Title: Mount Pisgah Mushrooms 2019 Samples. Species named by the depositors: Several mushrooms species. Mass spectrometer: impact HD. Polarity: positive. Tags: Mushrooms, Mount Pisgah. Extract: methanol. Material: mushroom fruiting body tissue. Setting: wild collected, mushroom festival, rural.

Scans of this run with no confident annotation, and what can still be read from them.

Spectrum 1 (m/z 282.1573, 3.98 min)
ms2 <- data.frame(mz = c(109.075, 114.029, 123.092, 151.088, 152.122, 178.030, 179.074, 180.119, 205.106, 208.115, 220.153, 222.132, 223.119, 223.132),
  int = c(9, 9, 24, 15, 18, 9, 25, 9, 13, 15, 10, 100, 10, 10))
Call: Ion formula probably C12H20N5O3+. This ion alone may not settle the call. Much of the strong signal is not assigned to this ion.

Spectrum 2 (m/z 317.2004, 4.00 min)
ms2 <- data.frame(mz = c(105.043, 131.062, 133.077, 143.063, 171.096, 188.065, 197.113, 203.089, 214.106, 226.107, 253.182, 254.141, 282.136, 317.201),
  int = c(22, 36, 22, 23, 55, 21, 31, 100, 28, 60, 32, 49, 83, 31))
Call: No confident formula. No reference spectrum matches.

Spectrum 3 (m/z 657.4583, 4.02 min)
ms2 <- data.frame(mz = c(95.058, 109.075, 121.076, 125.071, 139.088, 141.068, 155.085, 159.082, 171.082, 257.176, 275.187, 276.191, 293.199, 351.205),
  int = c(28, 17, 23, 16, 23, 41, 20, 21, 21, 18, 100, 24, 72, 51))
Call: Small ions: 155.085 C12H11+, 125.071 C6H9N2O+, 121.076 C7H9N2+. No confident formula. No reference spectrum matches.

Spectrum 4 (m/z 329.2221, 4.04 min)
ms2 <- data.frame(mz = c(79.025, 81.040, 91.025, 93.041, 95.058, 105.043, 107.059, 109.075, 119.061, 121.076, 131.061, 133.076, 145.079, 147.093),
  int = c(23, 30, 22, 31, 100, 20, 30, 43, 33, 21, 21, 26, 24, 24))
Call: Small ions: 133.076 C8H9N2+, 121.076 C7H9N2+. No confident formula. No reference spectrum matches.

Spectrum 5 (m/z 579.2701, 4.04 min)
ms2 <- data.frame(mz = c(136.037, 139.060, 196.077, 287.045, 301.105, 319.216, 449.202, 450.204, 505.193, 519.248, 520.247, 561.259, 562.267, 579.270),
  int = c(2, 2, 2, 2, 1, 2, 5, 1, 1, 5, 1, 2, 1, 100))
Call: Losses from the precursor: H2O to 561.259, C2H4O2 to 519.248. No confident formula. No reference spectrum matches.

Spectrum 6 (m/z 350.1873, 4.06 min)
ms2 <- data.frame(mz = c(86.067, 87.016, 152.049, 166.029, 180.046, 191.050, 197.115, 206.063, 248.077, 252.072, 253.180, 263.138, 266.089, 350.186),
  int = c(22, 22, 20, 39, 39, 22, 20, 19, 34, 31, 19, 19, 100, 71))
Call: Ion formula probably C21H24N3O2+. Much of the strong signal is not assigned to this ion.

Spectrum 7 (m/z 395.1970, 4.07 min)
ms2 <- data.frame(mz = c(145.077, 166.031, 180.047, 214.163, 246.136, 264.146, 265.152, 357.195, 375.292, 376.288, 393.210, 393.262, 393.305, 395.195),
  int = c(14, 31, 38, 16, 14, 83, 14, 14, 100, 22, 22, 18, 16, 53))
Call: No confident formula. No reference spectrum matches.

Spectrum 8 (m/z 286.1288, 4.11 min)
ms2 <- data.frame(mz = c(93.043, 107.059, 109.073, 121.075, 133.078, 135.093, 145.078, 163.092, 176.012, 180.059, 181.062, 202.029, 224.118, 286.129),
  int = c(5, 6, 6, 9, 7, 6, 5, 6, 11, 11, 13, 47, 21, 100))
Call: No confident formula. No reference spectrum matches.

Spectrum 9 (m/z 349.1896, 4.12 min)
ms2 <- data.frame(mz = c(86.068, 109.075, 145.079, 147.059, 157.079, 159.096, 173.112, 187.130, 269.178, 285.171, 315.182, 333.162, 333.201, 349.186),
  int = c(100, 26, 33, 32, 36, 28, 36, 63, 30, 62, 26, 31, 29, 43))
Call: Losses from the precursor: CH2O2 + H2O to 285.171. No confident formula. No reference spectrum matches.

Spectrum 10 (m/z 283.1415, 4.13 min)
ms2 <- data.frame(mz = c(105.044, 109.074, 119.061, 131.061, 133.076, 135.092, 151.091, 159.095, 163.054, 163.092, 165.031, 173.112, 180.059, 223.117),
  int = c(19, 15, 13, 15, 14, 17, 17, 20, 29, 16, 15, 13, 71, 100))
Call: Ion formula probably C12H19N4O4+. This ion alone may not settle the call.

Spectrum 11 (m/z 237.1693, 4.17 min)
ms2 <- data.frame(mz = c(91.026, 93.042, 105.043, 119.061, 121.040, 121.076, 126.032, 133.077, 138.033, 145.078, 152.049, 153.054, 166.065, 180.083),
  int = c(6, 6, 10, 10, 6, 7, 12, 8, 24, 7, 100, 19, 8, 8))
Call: Small ions: 121.076 C7H9N2+, 119.061 C7H7N2+. No confident formula. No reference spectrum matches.

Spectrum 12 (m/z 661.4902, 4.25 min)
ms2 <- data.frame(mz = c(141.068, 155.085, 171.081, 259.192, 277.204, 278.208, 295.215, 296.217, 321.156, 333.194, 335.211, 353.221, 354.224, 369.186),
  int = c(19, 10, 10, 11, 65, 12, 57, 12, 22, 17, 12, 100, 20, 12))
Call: Small ions: 155.085 C12H11+. No confident formula. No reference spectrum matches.

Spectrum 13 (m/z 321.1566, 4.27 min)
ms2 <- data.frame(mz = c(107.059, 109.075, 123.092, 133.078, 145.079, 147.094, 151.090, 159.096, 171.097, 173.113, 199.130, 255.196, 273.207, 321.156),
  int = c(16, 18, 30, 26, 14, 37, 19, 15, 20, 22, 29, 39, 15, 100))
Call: Small ions: 123.092 C7H11N2+, 109.075 C6H9N2+. No confident formula. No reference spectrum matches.

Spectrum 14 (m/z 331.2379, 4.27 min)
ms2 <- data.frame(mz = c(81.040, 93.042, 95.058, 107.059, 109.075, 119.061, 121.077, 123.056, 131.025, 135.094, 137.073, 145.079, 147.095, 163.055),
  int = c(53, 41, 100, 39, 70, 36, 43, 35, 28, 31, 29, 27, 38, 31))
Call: Small ions: 119.061 C7H7N2+. No confident formula. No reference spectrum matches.

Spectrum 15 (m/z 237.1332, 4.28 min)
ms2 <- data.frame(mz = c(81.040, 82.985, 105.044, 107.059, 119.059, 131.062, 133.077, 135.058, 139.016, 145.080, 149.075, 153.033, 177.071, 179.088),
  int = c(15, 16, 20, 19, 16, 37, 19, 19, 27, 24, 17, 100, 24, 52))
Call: Small ions: 105.044 C6H5N2+. No confident formula. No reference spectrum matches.

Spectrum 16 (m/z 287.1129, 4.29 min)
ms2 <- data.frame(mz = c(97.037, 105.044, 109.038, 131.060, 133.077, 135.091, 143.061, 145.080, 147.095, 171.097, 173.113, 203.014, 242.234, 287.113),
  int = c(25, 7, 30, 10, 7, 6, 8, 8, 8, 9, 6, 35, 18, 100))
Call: Small ions: 143.061 C9H7N2+, 135.091 C8H11N2+, 131.060 C8H7N2+, 105.044 C6H5N2+. No confident formula. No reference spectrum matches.

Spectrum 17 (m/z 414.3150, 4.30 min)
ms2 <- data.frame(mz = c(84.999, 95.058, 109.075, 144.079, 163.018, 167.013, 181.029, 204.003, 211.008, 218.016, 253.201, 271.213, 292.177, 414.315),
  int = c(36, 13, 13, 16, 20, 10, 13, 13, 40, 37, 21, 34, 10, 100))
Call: No confident formula. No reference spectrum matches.

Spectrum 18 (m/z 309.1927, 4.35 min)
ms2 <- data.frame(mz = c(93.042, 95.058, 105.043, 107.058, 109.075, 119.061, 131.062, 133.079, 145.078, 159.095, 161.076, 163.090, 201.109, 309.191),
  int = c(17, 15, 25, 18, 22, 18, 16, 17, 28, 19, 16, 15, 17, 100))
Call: Small ions: 109.075 C6H9N2+. No confident formula. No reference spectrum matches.

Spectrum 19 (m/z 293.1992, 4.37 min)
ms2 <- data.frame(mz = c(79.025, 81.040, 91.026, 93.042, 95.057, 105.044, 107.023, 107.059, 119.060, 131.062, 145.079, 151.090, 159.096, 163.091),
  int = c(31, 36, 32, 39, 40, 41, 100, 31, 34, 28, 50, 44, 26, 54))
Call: Small ions: 119.060 C7H7N2+. No confident formula. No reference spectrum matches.

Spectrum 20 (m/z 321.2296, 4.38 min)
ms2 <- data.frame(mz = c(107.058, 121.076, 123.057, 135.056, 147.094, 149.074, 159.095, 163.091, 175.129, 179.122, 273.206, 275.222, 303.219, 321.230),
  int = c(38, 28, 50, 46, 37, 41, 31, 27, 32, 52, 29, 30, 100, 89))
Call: Losses from the precursor: H2O to 303.219. Small ions: 121.076 C7H9N2+. No confident formula. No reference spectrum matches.

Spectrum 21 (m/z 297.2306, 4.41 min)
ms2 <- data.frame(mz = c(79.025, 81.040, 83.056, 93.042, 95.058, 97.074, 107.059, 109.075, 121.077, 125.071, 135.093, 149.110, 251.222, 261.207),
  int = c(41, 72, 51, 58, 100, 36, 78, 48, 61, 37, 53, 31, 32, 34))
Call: Small ions: 125.071 C6H9N2O+, 109.075 C6H9N2+. No confident formula. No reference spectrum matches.

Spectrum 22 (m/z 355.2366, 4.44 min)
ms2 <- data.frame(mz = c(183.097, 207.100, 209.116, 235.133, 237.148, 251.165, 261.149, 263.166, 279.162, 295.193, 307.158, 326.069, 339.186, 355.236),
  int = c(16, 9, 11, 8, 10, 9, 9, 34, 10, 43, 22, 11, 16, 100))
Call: Reads as calcium adduct ion (CaC16H38NO3Na+). Confidence 0.52.

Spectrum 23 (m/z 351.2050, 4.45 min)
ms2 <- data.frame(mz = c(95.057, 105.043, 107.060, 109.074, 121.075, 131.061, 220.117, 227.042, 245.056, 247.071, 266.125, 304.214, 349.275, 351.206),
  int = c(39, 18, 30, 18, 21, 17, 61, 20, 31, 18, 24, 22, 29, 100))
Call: Small ions: 121.075 C7H9N2+, 107.060 C6H7N2+. No confident formula. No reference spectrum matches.

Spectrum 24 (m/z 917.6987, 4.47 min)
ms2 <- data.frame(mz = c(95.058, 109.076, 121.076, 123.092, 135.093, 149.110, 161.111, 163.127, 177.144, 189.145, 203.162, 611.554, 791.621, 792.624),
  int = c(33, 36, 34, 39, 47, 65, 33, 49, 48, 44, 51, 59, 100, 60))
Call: Small ions: 123.092 C7H11N2+, 121.076 C7H9N2+, 109.076 C6H9N2+. No confident formula. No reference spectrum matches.

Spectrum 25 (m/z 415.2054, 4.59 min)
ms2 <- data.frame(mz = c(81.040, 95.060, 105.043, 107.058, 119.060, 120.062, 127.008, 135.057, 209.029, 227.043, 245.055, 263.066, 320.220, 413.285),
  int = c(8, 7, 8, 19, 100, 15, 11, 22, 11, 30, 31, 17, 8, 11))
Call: Small ions: 119.060 C7H7N2+, 95.060 C5H7N2+. No confident formula. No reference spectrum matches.

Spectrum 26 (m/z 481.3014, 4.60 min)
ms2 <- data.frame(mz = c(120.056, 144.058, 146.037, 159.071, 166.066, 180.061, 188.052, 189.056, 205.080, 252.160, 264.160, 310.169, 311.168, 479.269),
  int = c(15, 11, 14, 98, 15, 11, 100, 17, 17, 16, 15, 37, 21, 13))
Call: Small ions: 166.066 C12H8N+, 120.056 C6H6N3+. No confident formula. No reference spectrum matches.

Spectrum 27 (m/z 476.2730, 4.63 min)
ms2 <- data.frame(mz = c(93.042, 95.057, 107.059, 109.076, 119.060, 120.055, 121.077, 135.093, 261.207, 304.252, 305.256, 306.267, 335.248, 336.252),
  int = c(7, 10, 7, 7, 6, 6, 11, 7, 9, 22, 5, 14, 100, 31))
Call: Small ions: 119.060 C7H7N2+, 109.076 C6H9N2+. No confident formula. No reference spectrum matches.

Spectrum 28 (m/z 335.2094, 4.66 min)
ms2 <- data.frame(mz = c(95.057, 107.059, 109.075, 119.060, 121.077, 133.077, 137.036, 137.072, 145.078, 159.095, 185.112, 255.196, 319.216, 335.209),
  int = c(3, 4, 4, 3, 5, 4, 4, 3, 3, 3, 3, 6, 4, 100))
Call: Small ions: 119.060 C7H7N2+, 109.075 C6H9N2+. No confident formula. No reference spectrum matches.

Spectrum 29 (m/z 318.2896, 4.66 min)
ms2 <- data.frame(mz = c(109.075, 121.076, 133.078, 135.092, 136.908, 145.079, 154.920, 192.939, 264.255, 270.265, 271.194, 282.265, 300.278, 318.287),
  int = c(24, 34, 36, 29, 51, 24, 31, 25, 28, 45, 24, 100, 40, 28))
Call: Losses from the precursor: H2O to 300.278. Small ions: 135.092 C8H11N2+, 121.076 C7H9N2+. No confident formula. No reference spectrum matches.
